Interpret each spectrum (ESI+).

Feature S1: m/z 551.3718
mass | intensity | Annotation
221.0804 | 13 | C12H13O4+
275.1273 | 45 | C16H19O4+
277.1428 | 22 | C16H21O4+
283.1327 | 7 | C18H19O3+
293.1380 | 15 | C16H21O5+
339.1945 | 20 | C22H27O3+
341.1739 | 45 | C21H25O4+
343.1894 | 11 | C21H27O4+
357.2047 | 19 | C22H29O4+
359.1843 | 100 | C21H27O5+
397.2360 | 17 | C25H33O4+
409.2361 | 11 | C26H33O4+
427.2470 | 11 | C26H35O5+
465.2988 | 9 | C30H41O4+
C35H51O5+; most likely C35H50O5 as [M+H]+. No structure assigned. RT 8.4 min.

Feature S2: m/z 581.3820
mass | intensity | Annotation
235.0961 | 30 | C13H15O4+
289.1430 | 37 | C17H21O4+
291.1583 | 57 | C17H23O4+
307.1534 | 79 | C17H23O5+
341.1743 | 33 | C21H25O4+
355.1897 | 38 | C22H27O4+
359.1850 | 25 | C21H27O5+
371.1846 | 39 | C22H27O5+
373.1998 | 29 | C22H29O5+
377.1953 | 35 | C21H29O6+
389.1948 | 100 | C22H29O6+
457.2573 | 28 | C27H37O6+
513.3215 | 24 | C31H45O6+
525.1790 | 28 | 
Best ion formula, uncertain: C36H53O6+. RT 8.4 min.

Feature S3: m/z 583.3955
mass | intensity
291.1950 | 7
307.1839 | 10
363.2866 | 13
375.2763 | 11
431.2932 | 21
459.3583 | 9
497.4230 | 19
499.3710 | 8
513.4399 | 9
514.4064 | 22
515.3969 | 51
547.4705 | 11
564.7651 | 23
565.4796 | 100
Best ion formula, uncertain: C36H55O6+. This scan alone may not settle the call. Much of the strong signal is not assigned to this ion. RT 8.5 min.

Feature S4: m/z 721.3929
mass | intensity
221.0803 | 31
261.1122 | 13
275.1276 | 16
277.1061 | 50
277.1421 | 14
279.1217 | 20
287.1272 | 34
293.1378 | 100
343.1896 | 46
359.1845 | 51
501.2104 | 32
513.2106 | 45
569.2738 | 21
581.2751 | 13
Tentative formulas, best first: C42H57O10+ (97% of fragment height). Top candidate: [M+H]+ of C42H56O10. Assuming C42H57O10+: main product ions: 581.2751 C33H41O9+, 569.2738 C32H41O9+, 513.2106 C28H33O9+, 501.2104 C27H33O9+, 359.1845 C21H27O5+, 343.1896 C21H27O4+, 293.1378 C16H21O5+, 287.1272 C17H19O4+, 279.1217 C15H19O5+, 277.1421 C16H21O4+, 277.1061 C15H17O5+, 275.1276 C16H19O4+, 261.1122 C15H17O4+, 221.0803 C12H13O4+. RT 8.4 min.

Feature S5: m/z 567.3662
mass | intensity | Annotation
275.1269 | 24 | C16H19O4+
277.1429 | 25 | C16H21O4+
293.1380 | 65 | C16H21O5+
308.1564 | 31 | 
355.1899 | 25 | C22H27O4+
357.2029 | 28 | 
363.1784 | 36 | C20H27O6+
375.1797 | 90 | C21H27O6+
413.2302 | 24 | C25H33O5+
425.2292 | 31 | C26H33O5+
443.2403 | 31 | C26H35O6+
481.2906 | 24 | 
499.2993 | 35 | 
549.2742 | 100 | 
C35H51O6+; most likely C35H50O6 as [M+H]+. No structure assigned. RT 8.5 min.

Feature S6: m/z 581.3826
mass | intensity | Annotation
235.0961 | 32 | C13H15O4+
289.1429 | 25 | C17H21O4+
291.1584 | 44 | C17H23O4+
307.1533 | 35 | C17H23O5+
341.1740 | 21 | C21H25O4+
355.1897 | 44 | C22H27O4+
371.1846 | 27 | C22H27O5+
373.2003 | 34 | C22H29O5+
377.1953 | 28 | C21H29O6+
389.1950 | 100 | C22H29O6+
439.2477 | 32 | C27H35O5+
457.2580 | 42 | C27H37O6+
513.3207 | 25 | C31H45O6+
581.3829 | 23 | C36H53O6+ precursor
Best ion formula, uncertain: C36H53O6+. RT 8.6 min.

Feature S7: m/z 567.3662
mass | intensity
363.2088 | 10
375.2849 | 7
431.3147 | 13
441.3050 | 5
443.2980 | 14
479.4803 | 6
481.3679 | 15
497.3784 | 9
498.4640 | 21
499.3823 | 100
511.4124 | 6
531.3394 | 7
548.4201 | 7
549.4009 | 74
Best ion formula, uncertain: C35H51O6+. This scan alone may not settle the call. RT 8.5 min.

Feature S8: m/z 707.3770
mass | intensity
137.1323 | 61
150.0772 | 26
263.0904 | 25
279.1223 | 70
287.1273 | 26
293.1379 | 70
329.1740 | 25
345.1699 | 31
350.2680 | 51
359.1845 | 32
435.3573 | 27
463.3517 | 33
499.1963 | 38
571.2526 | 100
Tentative formulas, best first: C29H59N2O17+ (96% of fragment height). Low-mass fragments fit 150.0772 C6H8N5+, 137.1323 C10H17+. RT 8.6 min.

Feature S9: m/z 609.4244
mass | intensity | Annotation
95.0851 | 65 | C7H11+
135.1165 | 70 | C10H15+
199.1328 | 69 | C11H19O3+
275.1265 | 92 | C16H19O4+
277.2159 | 100 | C18H29O2+
289.1422 | 42 | C17H21O4+
328.3000 | 68 | C23H38N+
337.2819 | 41 | 
359.1845 | 80 | C21H27O5+
365.2762 | 52 | 
379.2925 | 67 | 
397.2350 | 56 | C25H33O4+
549.2257 | 60 | 
549.2943 | 43 | 
Best ion formula, uncertain: C37H57N2O5+. RT 8.5 min.

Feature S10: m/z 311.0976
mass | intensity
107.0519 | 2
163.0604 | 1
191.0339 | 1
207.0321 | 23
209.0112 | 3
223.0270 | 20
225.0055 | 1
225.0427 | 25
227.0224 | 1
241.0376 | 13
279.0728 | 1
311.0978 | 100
Likely siloxane background ion. RT 8.6 min.

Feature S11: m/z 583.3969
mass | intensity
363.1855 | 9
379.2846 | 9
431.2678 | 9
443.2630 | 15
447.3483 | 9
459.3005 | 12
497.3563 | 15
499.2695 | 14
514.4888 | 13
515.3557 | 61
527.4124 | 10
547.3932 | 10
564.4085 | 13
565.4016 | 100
Ion formula C36H55O6+; adduct and structure open. This scan alone may not settle the call. Much of the strong signal is not assigned to this ion. RT 8.7 min.

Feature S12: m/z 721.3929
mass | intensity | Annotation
221.0804 | 29 | C12H13O4+
223.0963 | 15 | 
275.1279 | 22 | 
277.1062 | 36 | C15H17O5+
279.1219 | 18 | C15H19O5+
287.1270 | 49 | 
293.1377 | 100 | 
343.1893 | 49 | 
359.1840 | 63 | 
501.2105 | 21 | C28H29N4O5+
513.2105 | 53 | C29H29N4O5+
569.2720 | 24 | C33H37N4O5+
581.2740 | 16 | C34H37N4O5+
585.2664 | 22 | 
Best ion formula, uncertain: C43H53N4O6+. This scan alone may not settle the call. RT 8.6 min.

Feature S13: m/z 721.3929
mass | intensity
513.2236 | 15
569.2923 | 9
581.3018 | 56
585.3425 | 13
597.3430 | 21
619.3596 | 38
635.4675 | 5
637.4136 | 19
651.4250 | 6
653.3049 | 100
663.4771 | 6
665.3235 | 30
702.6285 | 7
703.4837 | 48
Best ion formula, uncertain: C43H53N4O6+. This scan alone may not settle the call. Much of the strong signal is not assigned to this ion. RT 8.4 min.

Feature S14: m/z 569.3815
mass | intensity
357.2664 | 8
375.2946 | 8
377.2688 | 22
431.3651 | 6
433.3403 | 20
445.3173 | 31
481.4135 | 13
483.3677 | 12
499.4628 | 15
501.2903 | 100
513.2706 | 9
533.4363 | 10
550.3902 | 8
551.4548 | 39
Ion formula C35H53O6+; adduct and structure open. This scan alone may not settle the call. Much of the strong signal is not assigned to this ion. RT 8.5 min.

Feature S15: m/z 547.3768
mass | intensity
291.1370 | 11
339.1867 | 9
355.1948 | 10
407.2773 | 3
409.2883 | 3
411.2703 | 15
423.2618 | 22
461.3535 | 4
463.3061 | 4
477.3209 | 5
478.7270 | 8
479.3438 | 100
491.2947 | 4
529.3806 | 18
Best ion formula, uncertain: C36H51O4+. This ion alone may not settle the call. Much of the strong signal is not assigned to this ion. RT 8.4 min.

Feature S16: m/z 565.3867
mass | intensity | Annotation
135.1166 | 15 | C10H15+
235.0961 | 15 | C13H15O4+
289.1429 | 22 | C17H21O4+
291.1584 | 18 | C17H23O4+
307.1535 | 100 | C17H23O5+
339.1946 | 13 | C22H27O3+
355.1898 | 26 | C22H27O4+
357.2054 | 27 | C22H29O4+
361.1998 | 9 | C21H29O5+
373.2001 | 41 | C22H29O5+
411.2524 | 12 | C26H35O4+
429.2628 | 15 | C26H37O5+
441.2626 | 9 | C27H37O5+
497.3261 | 15 | C31H45O5+
Best ion formula, uncertain: C36H53O5+. Likely class: Prenol lipids. RT 8.5 min.

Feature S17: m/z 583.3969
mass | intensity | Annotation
135.1165 | 28 | C10H15+
221.0808 | 15 | C12H13O4+
223.0965 | 21 | C12H15O4+
235.0961 | 24 | C13H15O4+
239.0907 | 23 | C12H15O5+
289.1428 | 27 | C17H21O4+
291.1584 | 29 | C17H23O4+
295.1530 | 16 | C16H23O5+
307.1535 | 100 | C17H23O5+
355.1898 | 18 | C22H27O4+
357.2047 | 18 | C22H29O4+
361.1997 | 18 | C21H29O5+
373.1996 | 26 | C22H29O5+
391.2100 | 70 | C22H31O6+
C36H55O6+; most likely C36H54O6 as [M+H]+. No structure assigned. RT 8.7 min.

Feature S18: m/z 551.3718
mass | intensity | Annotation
275.2141 | 4 | 
339.2748 | 3 | 
357.2529 | 9 | 
359.2236 | 12 | 
397.2374 | 4 | 
399.3742 | 4 | 
415.3013 | 16 | 
427.2814 | 15 | C27H39O4+
465.3612 | 23 | 
481.4239 | 5 | 
483.3076 | 100 | C30H43O5+
515.5078 | 5 | 
521.5078 | 4 | 
533.3716 | 49 | 
Best ion formula, uncertain: C35H51O5+. This scan alone may not settle the call. RT 8.4 min.

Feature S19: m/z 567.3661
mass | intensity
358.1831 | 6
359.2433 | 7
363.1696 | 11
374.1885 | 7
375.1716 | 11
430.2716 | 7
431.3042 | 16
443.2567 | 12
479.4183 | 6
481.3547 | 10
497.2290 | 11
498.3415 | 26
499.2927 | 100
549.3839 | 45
Best ion formula, uncertain: C35H51O6+. This scan alone may not settle the call. Much of the strong signal is not assigned to this ion. RT 8.4 min.

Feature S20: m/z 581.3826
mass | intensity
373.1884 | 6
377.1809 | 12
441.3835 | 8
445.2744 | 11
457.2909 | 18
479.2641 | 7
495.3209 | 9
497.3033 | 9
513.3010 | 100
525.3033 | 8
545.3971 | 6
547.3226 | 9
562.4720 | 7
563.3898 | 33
Best ion formula, uncertain: C36H53O6+. This scan alone may not settle the call. Much of the strong signal is not assigned to this ion. RT 8.6 min.

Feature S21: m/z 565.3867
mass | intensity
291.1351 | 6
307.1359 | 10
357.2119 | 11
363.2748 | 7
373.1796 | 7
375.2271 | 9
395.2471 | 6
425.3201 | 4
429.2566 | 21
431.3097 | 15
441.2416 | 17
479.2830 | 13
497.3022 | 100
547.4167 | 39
Best ion formula, uncertain: C36H53O5+. This scan alone may not settle the call. Much of the strong signal is not assigned to this ion. RT 8.5 min.

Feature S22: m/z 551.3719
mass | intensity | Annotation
219.1012 | 5 | C13H15O3+
221.0804 | 9 | C12H13O4+
275.1272 | 10 | C16H19O4+
277.1428 | 14 | C16H21O4+
283.1324 | 8 | C18H19O3+
289.1427 | 10 | C17H21O4+
301.1429 | 8 | C18H21O4+
339.1944 | 13 | C22H27O3+
341.1740 | 29 | C21H25O4+
357.2049 | 15 | C22H29O4+
359.1844 | 100 | C21H27O5+
397.2365 | 7 | C25H33O4+
409.2362 | 7 | C26H33O4+
427.2466 | 11 | C26H35O5+
C35H51O5+; most likely C35H50O5 as [M+H]+. No structure assigned. Likely class: Prenol lipids. RT 8.5 min.

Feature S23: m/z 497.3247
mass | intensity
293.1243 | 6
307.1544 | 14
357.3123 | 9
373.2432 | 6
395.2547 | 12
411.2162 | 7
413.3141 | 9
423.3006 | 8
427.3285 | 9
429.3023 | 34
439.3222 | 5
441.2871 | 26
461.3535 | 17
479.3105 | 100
Ion formula C31H45O5+; adduct and structure open. This scan alone may not settle the call. RT 8.6 min.

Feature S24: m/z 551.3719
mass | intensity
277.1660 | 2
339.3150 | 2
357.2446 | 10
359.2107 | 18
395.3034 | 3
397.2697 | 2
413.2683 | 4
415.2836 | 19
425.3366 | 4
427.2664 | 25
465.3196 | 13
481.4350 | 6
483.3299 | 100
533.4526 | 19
Best ion formula, uncertain: C35H51O5+. This scan alone may not settle the call. RT 8.5 min.

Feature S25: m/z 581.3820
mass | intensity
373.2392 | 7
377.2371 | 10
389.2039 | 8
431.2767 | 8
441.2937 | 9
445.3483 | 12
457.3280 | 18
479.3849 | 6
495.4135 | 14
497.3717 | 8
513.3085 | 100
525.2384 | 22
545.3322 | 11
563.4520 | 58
Best ion formula, uncertain: C36H53O6+. This scan alone may not settle the call. Much of the strong signal is not assigned to this ion. RT 8.4 min.

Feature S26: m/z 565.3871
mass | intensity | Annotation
339.2027 | 2 | 
357.2411 | 19 | C23H33O3+
373.2640 | 20 | 
411.3111 | 1 | 
425.3521 | 3 | 
427.3202 | 3 | 
429.3120 | 24 | 
441.2979 | 13 | C28H41O4+
479.3701 | 6 | 
495.4441 | 3 | 
497.3413 | 100 | C35H45O2+
507.3690 | 1 | 
529.3665 | 1 | 
547.4543 | 12 | 
Best ion formula, uncertain: C36H53O5+. Likely class: Prenol lipids. This scan alone may not settle the call. RT 8.4 min.

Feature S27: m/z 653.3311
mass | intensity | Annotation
239.0907 | 11 | C12H15O5+
275.1271 | 12 | 
277.1062 | 21 | 
279.1222 | 15 | 
287.1272 | 14 | 
293.1378 | 100 | 
333.1684 | 11 | 
343.1893 | 16 | 
359.1844 | 76 | 
361.1992 | 10 | 
513.2102 | 25 | 
569.2772 | 15 | 
585.2688 | 18 | C28H42N4NaO6S+
653.3279 | 11 | C33H50N4NaO6S+ precursor
Best ion formula, uncertain: C33H50N4NaO6S+. This scan alone may not settle the call. RT 8.7 min.
Candidates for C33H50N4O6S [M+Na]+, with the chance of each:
  Remikiren, CC(C)(C)S(=O)(=O)CC(Cc1ccccc1)C(=O)NC(Cc1cnc[nH]1)C(=O)NC(CC1CCCCC1)C(O)C(O)C1CC1 (29%)
  none of these (71%)

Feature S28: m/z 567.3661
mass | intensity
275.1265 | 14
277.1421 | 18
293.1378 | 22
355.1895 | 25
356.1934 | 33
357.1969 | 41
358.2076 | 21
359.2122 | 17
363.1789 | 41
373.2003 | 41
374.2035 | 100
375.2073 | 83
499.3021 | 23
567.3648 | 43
C35H51O6+; most likely C35H50O6 as [M+H]+. No structure assigned. RT 8.4 min.

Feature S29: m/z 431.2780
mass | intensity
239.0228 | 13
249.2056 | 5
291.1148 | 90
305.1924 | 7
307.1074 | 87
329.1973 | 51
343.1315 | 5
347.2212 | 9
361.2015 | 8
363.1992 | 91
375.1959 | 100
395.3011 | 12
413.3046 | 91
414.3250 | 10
Ion formula C26H39O5+; adduct and structure open. This scan alone may not settle the call. Much of the strong signal is not assigned to this ion. RT 8.5 min.

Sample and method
Source given for the study: soil microbial community
MS platform: LTQ Orbitrap Velos Pro
Method: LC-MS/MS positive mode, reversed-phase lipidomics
Material: arid grassland soil
Treatment: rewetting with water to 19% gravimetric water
Time: 180 min after wet-up
Study: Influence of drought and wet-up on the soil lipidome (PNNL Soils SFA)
